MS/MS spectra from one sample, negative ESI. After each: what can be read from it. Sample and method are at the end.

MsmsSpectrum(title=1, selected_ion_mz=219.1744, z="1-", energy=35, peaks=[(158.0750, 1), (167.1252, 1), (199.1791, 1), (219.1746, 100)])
Tentative composition C15H23O-. Retention time: 24.5 min.

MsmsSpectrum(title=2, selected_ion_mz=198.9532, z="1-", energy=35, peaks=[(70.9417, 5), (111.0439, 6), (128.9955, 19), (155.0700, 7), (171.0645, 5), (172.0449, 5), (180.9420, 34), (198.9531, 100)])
Reads as inorganic or metal-containing ion. A better scan would help confirm this. Retention time: 24.5 min.

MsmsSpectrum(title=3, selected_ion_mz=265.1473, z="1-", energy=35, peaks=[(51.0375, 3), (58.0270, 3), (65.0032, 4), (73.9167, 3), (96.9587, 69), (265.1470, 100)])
Tentative composition C12H25O4S-. Retention time: 24.5 min.

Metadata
Sample origin: Mus musculus
Instrument: Thermo Q Exactive Orbitrap
Material: placenta
Genotype: wild type
Method: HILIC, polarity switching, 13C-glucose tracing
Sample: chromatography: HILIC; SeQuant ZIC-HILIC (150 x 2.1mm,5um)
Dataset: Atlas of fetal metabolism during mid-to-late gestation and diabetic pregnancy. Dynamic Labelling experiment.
